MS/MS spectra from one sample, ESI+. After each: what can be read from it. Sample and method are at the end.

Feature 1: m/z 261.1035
[81.0704, 12]; [119.0861, 15]; [120.0812, 22]; [123.1173, 14];
[125.0157, 15]; [143.0257, 91] C6H8O2P+ loss of C9H10; [183.0359, 128]; [185.0515, 999];
[199.1329, 28]; [202.1071, 13]; [203.0620, 930]; [261.1030, 322] precursor
Result: Ion C15H18O2P+, likely [M+H]+ of C15H17O2P; structure open. Class: Benzene and substituted derivatives. RT = 177 s.
Possible structures for C15H17O2P [M+H]+ (probability): 2-(diphenylphosphoryl)-2-propanol, CC(C)(O)P(=O)(c1ccccc1)c1ccccc1 0.06 | 1-diphenylphosphorylpropan-1-ol, CCC(O)P(=O)(c1ccccc1)c1ccccc1 0.04 | not listed 0.90

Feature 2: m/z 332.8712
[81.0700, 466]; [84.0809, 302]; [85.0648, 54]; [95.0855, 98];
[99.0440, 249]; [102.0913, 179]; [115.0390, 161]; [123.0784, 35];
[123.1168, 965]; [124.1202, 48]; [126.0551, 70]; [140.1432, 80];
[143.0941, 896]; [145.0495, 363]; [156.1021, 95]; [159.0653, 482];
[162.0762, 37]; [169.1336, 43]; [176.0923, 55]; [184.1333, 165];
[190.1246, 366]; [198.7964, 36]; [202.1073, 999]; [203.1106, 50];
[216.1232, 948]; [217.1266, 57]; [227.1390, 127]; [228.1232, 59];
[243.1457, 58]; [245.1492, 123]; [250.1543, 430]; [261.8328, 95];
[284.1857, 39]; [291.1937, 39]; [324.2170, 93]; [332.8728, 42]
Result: Fragments with one fitting formula: 126.0551 C6H8NO2+, 123.1168 C9H15+, 115.0390 C5H7O3+, 102.0913 C5H12NO+, 99.0440 C5H7O2+, 95.0855 C7H11+, 85.0648 C5H9O+, 84.0809 C5H10N+, 81.0700 C6H9+. Often a marker: 84.0809 (lysine or pipecolate immonium); isomers are possible. No confident formula. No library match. RT = 177 s

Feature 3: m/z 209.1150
[79.0546, 79] C6H7+ loss of C4H11NaO3; [81.0700, 197] C6H9+ loss of C4H9NaO3; [83.0857, 38] C6H11+ loss of C4H7NaO3; [84.9598, 266];
[85.0650, 91] C5H9O+ loss of C5H9NaO2; [91.0541, 56] C7H7+ loss of C3H11NaO3; [93.0699, 186] C7H9+ loss of C3H9NaO3; [95.0856, 291] C7H11+ loss of C3H7NaO3;
[97.0651, 108] C6H9O+ loss of C4H9NaO2; [102.9704, 72]; [105.0702, 104] C8H9+ loss of C2H9NaO3; [107.0856, 319] C8H11+ loss of C2H7NaO3;
[109.1012, 186] C8H13+ loss of C2H5NaO3; [111.0807, 94] C7H11O+ loss of C3H7NaO2; [119.0856, 56] C9H11+ loss of CH7NaO3; [121.1011, 184] C9H13+ loss of CH5NaO3;
[123.1171, 69] C9H15+ loss of CH3NaO3; [131.0860, 89] C10H11+ loss of H7NaO3; [133.1010, 140] C10H13+ loss of H5NaO3; [135.0806, 191] C9H11O+ loss of CH7NaO2;
[135.1167, 171] C10H15+ loss of H3NaO3; [137.0964, 39] C9H13O+ loss of CH5NaO2; [143.9974, 80]; [145.0008, 63];
[145.1013, 150]; [147.1172, 78]; [149.0964, 97] C10H13O+ loss of H5NaO2; [149.1326, 188];
[151.1125, 110] C10H15O+ loss of H3NaO2; [163.1118, 295]; [163.1482, 131]; [173.1324, 154];
[181.0979, 59]; [191.1061, 229]; [191.1425, 213]; [209.1152, 999] precursor
Result: Tentative composition C10H18NaO3+. RT = 178 s.
Possible structures for C10H18O3 [M+Na]+ (probability): 10-oxocapric acid, O=CCCCCCCCCC(=O)O 0.09 | 9-oxo capric acid, CC(=O)CCCCCCCC(=O)O 0.06 | not listed 0.85

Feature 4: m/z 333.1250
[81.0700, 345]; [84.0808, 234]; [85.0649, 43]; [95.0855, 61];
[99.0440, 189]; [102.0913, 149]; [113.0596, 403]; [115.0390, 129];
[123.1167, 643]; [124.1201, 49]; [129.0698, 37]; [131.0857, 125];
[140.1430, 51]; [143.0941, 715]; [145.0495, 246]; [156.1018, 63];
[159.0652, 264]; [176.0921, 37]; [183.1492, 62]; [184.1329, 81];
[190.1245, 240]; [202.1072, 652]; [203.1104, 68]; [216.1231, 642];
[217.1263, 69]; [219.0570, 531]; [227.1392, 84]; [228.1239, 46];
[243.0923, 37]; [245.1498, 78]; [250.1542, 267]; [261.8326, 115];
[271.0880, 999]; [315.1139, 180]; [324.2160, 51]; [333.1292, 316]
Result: Neutral losses: H2O to 315.1139. Fragments with one fitting formula: 131.0857 C10H11+, 123.1167 C9H15+, 115.0390 C5H7O3+, 102.0913 C5H12NO+, 99.0440 C5H7O2+, 95.0855 C7H11+, 84.0808 C5H10N+, 81.0700 C6H9+. Often a marker: 84.0808 (lysine or pipecolate immonium); isomers are possible. No confident formula. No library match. RT = 181 s

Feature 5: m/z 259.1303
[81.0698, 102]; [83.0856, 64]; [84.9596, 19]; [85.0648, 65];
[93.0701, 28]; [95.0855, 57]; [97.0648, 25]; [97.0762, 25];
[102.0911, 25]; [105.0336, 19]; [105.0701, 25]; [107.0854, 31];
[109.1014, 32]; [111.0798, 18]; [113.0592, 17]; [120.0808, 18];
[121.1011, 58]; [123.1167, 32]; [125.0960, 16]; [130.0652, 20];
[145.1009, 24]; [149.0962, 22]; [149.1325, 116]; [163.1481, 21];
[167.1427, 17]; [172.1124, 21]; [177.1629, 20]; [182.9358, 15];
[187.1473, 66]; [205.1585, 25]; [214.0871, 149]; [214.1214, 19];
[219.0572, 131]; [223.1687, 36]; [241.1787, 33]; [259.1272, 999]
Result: Fragments with one fitting formula: 163.1481 C12H19+, 149.1325 C11H17+, 149.0962 C10H13O+, 145.1009 C11H13+, 123.1167 C9H15+, 121.1011 C9H13+, 120.0808 C8H10N+, 109.1014 C8H13+, 107.0854 C8H11+, 105.0701 C8H9+, 97.0762 C5H9N2+, 97.0648 C6H9O+, 95.0855 C7H11+, 93.0701 C7H9+, 85.0648 C5H9O+, 83.0856 C6H11+, 81.0698 C6H9+. No confident formula. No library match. RT = 184 s

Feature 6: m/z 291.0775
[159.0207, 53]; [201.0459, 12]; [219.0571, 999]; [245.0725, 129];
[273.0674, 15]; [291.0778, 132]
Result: Neutral losses: CH2O2 to 245.0725. Formula candidates: C15H16O4P+ (100% of fragment height); C16H16ClO3+ (100% of fragment height). The first would be C15H15O4P as [M+H]+. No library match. RT = 187 s

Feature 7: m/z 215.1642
[79.0541, 50] C6H7+ loss of C6H16O3; [81.0700, 346] C6H9+ loss of C6H14O3; [83.0492, 31]; [83.0857, 188] C6H11+ loss of C6H12O3;
[85.0649, 328] C5H9O+ loss of C7H14O2; [91.0542, 88] C7H7+ loss of C5H16O3; [93.0698, 99] C7H9+ loss of C5H14O3; [95.0855, 429] C7H11+ loss of C5H12O3;
[97.0646, 94] C6H9O+ loss of C6H14O2; [97.1013, 99] C7H13+ loss of C5H10O3; [99.0805, 139] C6H11O+ loss of C6H12O2; [105.0699, 393] C8H9+ loss of C4H14O3;
[107.0856, 125] C8H11+ loss of C4H12O3; [109.1012, 148] C8H13+ loss of C4H10O3; [113.0956, 31]; [115.0752, 51] C6H11O2+ loss of C6H12O;
[119.0855, 286] C9H11+ loss of C3H12O3; [121.1011, 223] C9H13+ loss of C3H10O3; [123.0807, 150]; [123.1166, 66] C9H15+ loss of C3H8O3;
[127.0749, 61] C7H11O2+ loss of C5H12O; [133.1011, 213] C10H13+ loss of C2H10O3; [135.1170, 189] C10H15+ loss of C2H8O3; [137.0705, 76];
[137.0957, 78] C9H13O+ loss of C3H10O2; [137.1324, 329] C10H17+ loss of C2H6O3; [141.0903, 63] C8H13O2+ loss of C4H10O; [151.1112, 27];
[151.1478, 25]; [159.1169, 24]; [161.1326, 999] C12H17+ loss of 3 H2O; [170.0964, 66];
[179.1432, 743] C12H19O+ loss of 2 H2O; [197.1144, 63]; [197.1534, 295] C12H21O2+ loss of H2O; [197.1906, 23]
Result: Ion C12H23O3+, likely [M+H]+ of C12H22O3; structure open. RT = 188 s

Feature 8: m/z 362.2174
[75.0443, 77] C3H7O2+; [93.0547, 220] C3H9O3+; [120.0808, 14]; [121.1011, 24];
[123.0802, 26]; [123.1167, 36]; [133.1012, 59] C10H13+; [135.0804, 134] C9H11O+;
[149.0962, 602] C10H13O+; [151.0755, 260] C9H11O2+; [151.1117, 35]; [151.1484, 12];
[153.0911, 486] C9H13O2+; [163.1484, 40] C12H19+ loss of C5H13NO7; [165.1274, 105] C11H17O+ loss of C6H15NO6; [167.1068, 465] C10H15O2+ loss of C7H17NO5;
[169.0860, 217] C9H13O3+ loss of C8H19NO4; [179.0704, 32]; [179.1430, 123] C12H19O+ loss of C5H13NO6; [191.0811, 10];
[191.1431, 229] C13H19O+ loss of C4H13NO6; [197.0805, 71] C10H13O4+ loss of C7H19NO3; [197.1530, 44] C12H21O2+ loss of C5H11NO5; [207.1380, 93];
[209.1540, 40]; [225.1139, 11]; [225.1492, 72] C13H21O3+ loss of C4H11NO4; [235.1326, 28];
[253.1434, 999] C14H21O4+ loss of C3H11NO3; [271.1175, 26]; [299.1854, 34]; [327.1801, 590] C17H27O6+ loss of H2O + NH3;
[345.1927, 42]
Result: Ion C17H32NO7+, likely [M+NH4]+ of C17H28O7; structure open. A better scan would help confirm this. RT = 190 s

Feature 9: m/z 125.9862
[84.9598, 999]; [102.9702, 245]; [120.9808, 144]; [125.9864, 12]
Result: Likely calcium adduct ion: CaC3H4NO2+. RT = 191 s

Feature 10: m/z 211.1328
[79.0544, 88] C6H7+ loss of C6H12O3; [81.0701, 496] C6H9+ loss of C6H10O3; [83.0493, 55] C5H7O+ loss of C7H12O2; [83.0857, 69] C6H11+ loss of C6H8O3;
[85.0649, 46] C5H9O+ loss of C7H10O2; [91.0543, 217] C7H7+ loss of C5H12O3; [93.0700, 121] C7H9+ loss of C5H10O3; [95.0492, 48] C6H7O+ loss of C6H12O2;
[95.0856, 151] C7H11+ loss of C5H8O3; [97.0649, 135] C6H9O+ loss of C6H10O2; [99.0806, 38]; [105.0699, 306] C8H9+ loss of C4H10O3;
[107.0855, 130] C8H11+ loss of C4H8O3; [109.0648, 98] C7H9O+ loss of C5H10O2; [109.1013, 72] C8H13+ loss of C4H6O3; [111.0804, 29];
[113.0597, 33]; [119.0856, 366] C9H11+ loss of C3H8O3; [121.1011, 225] C9H13+ loss of C3H6O3; [123.0807, 37];
[123.1168, 316] C9H15+ loss of C3H4O3; [127.0755, 37]; [129.0698, 78] C10H9+ loss of C2H10O3; [131.0855, 47] C10H11+ loss of C2H8O3;
[133.1012, 137] C10H13+ loss of C2H6O3; [135.1168, 39]; [137.0962, 31]; [137.1324, 33];
[147.1168, 999] C11H15+ loss of CH2O2 + H2O; [149.0961, 47] C10H13O+ loss of C2H6O2; [157.1013, 288] C12H13+ loss of 3 H2O; [165.1275, 287] C11H17O+ loss of CH2O2;
[175.1118, 242] C12H15O+ loss of 2 H2O; [175.1479, 61]; [193.1222, 90] C12H17O2+ loss of H2O; [193.1587, 39]
Result: Tentatively the lipid FA 12:2;O2 (C12H20O4, [M+H-H2O]+). RT = 192 s

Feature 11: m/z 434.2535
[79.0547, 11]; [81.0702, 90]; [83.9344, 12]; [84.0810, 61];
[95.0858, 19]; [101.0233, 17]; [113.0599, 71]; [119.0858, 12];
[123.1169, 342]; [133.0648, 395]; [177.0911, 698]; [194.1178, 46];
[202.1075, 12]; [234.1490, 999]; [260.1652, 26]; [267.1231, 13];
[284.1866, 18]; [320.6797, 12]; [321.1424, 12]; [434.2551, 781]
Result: Formula candidates: C24H36NO6+ (94% of fragment height). Under C24H36NO6+: main product ions: 234.1490 C14H20NO2+, 194.1178 C11H16NO2+, 177.0911 C11H13O2+, 133.0648 C9H9O+, 123.1169 C9H15+, 113.0599 C6H9O2+, 81.0702 C6H9+. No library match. RT = 192 s

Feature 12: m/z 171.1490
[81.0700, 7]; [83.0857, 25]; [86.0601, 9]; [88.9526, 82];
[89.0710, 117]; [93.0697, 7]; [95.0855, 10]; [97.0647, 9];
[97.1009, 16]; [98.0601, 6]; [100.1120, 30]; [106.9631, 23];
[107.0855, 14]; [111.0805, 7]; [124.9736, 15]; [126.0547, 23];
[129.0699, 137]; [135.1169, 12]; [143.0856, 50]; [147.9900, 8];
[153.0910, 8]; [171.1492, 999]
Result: Tentative composition C9H19N2O+. RT = 193 s

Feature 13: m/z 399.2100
[81.0700, 20] C6H9+; [84.0807, 17] C5H10N+; [86.0965, 11] C5H12N+; [102.0913, 57] C5H12NO+;
[123.1167, 25] C9H15+; [145.0497, 13] C6H9O4+; [183.1132, 9] C9H15N2O2+; [193.1381, 19];
[202.1076, 28] C9H16NO4+ loss of C8H16NNaO3; [204.0325, 24]; [206.0295, 16] C6H8NO7+ loss of C11H24NNa; [213.0732, 14] C8H14NaO5+ loss of C9H18N2O2;
[220.0271, 18]; [222.0246, 15]; [239.0885, 5]; [267.9943, 10];
[269.1835, 63] C12H26N2NaO3+ loss of C5H6O4; [269.9908, 9]; [277.1521, 5]; [311.1930, 14] C14H28N2NaO4+ loss of C3H4O3;
[313.1730, 121] C13H26N2NaO5+ loss of C4H6O2; [339.1891, 233] C15H28N2NaO5+ loss of C2H4O2; [399.2101, 999] precursor
Result: Ion C17H32N2NaO7+, likely [M+Na]+ of C17H32N2O7; structure open. Class: Carboxylic acids and derivatives. RT = 194 s

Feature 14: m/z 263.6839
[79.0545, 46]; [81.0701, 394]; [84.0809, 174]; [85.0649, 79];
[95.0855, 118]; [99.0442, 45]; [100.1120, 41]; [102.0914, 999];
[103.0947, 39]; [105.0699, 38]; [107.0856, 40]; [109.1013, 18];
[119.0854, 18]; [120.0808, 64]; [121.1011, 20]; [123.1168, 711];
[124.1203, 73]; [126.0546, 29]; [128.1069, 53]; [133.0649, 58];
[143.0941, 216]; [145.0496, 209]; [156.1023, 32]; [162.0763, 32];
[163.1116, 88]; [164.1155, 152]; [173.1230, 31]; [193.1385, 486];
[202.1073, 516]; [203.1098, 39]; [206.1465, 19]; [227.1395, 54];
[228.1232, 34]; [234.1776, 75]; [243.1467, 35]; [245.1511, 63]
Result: No confident formula. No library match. RT = 197 s

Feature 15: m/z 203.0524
[95.0864, 5]; [97.0119, 14]; [109.0107, 38] C6H5S+ loss of C6H6O; [125.0055, 221] C6H5OS+ loss of C6H6;
[133.1021, 6]; [143.0252, 13]; [147.1172, 8]; [157.1019, 7];
[158.0970, 6]; [159.0676, 7]; [159.1168, 12]; [168.0724, 22];
[185.0421, 24] C12H9S+ loss of H2O; [186.0497, 368] C12H10S+•; [203.0521, 999] precursor
Result: [M+H]+ of C12H10OS; best candidate, uncertain: Diphenylsulfoxide, [O-][S+](c1ccccc1)c1ccccc1. Class: Benzene and substituted derivatives. RT = 197 s.
Possible structures for C12H10OS [M+H]+ (probability): Diphenylsulfoxide, [O-][S+](c1ccccc1)c1ccccc1 0.65 | not listed 0.35

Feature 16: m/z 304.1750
[81.0702, 64] C6H9+; [84.0811, 10]; [87.0442, 27]; [89.0597, 67] C4H9O2+;
[95.0852, 10]; [99.0441, 15]; [109.0650, 55] C7H9O+ loss of C7H17NO5; [109.1011, 13];
[111.0808, 11]; [113.0597, 441] C6H9O2+ loss of C8H17NO4; [123.1169, 33]; [127.0755, 51] C7H11O2+ loss of C7H15NO4;
[133.0860, 34]; [137.0594, 10]; [141.0545, 12]; [149.1324, 10];
[153.0912, 71] C9H13O2+ loss of C5H13NO4; [168.1381, 37]; [169.0865, 10]; [181.0858, 336];
[199.0964, 267] C10H15O4+ loss of C4H11NO2; [202.1089, 14]; [241.1435, 14]; [243.1229, 53] C12H19O5+ loss of C2H7NO;
[273.1803, 59]; [287.1487, 999] C14H23O6+ loss of NH3
Result: Tentative composition C14H26NO6+. RT = 198 s

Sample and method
Organism: Homo sapiens
Mass spectrometer: Q Exactive
Preparation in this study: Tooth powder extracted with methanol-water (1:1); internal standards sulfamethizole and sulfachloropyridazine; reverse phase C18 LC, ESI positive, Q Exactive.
Material: tooth powder
Extract: methanol-water (1:1)
Clinical group: no disease reported
Method: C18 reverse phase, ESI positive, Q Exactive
Study: phase2 1000 teeth
Accession: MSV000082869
